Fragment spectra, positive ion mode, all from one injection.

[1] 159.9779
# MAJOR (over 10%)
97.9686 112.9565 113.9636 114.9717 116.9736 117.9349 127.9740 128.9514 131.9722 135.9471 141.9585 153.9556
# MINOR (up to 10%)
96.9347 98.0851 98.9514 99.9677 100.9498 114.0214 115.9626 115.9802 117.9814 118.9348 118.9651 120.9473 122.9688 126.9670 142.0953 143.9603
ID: Likely inorganic or metal-containing ion. RT = 10.0 min

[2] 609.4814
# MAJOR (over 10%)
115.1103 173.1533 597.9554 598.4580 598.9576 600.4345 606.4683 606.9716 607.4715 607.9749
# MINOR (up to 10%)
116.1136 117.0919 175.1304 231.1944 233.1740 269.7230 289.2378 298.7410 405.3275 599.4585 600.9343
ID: Ion formula probably C35H65N2O6+. Another ion of the same compound would help confirm this. RT = 8.8 min

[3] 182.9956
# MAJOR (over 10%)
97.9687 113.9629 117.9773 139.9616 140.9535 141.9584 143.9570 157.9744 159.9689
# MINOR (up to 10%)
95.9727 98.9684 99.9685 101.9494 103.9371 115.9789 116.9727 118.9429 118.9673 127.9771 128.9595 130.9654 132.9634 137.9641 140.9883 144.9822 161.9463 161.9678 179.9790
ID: Likely inorganic or metal-containing ion. RT = 10.0 min

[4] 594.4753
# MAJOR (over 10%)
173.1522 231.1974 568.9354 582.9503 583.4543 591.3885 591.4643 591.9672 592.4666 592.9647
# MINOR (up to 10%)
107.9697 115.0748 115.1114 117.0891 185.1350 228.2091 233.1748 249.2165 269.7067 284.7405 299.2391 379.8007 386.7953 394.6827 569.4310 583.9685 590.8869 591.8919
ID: Ion formula probably C35H64NO6+. A better scan would help confirm this. Much of the strong signal is not assigned to this ion. RT = 8.7 min

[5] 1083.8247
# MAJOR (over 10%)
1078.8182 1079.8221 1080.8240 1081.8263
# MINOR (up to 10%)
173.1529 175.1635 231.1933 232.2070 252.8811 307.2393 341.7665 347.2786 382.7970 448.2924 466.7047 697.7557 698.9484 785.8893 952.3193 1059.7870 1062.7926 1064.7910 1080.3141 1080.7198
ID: Ion formula probably C71H112NaO6+. Another ion of the same compound would help confirm this. RT = 8.6 min

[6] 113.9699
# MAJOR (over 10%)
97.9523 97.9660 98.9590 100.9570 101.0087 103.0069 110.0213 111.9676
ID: Likely inorganic or metal-containing ion. A better scan would help confirm this. RT = 9.9 min

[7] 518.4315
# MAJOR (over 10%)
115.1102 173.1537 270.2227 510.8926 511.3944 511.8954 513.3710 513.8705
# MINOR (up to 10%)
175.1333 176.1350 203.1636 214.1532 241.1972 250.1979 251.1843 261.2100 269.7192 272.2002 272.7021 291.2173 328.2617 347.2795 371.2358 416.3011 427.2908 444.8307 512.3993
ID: Ion formula probably C29H58NO6+. What was isolated is the M+2 isotope of that ion. RT = 8.4 min

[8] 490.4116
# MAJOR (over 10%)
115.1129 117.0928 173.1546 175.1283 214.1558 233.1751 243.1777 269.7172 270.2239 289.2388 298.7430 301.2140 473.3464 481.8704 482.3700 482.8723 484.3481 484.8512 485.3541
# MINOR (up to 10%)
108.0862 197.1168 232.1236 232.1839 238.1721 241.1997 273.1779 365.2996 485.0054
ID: Ion formula probably C27H56NO6+. A better scan would help confirm this. Much of the strong signal is not assigned to this ion. RT = 8.1 min

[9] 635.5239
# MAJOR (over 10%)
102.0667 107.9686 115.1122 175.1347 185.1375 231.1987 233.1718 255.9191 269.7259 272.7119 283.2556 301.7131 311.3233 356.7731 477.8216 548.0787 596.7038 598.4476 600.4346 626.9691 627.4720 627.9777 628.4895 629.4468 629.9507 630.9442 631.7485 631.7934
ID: Ion formula probably C39H71O6+. A better scan would help confirm this. RT = 9.0 min

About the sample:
Source: Homo sapiens
Instrument: maXis
Sample metadata: material: skin swab
Dataset: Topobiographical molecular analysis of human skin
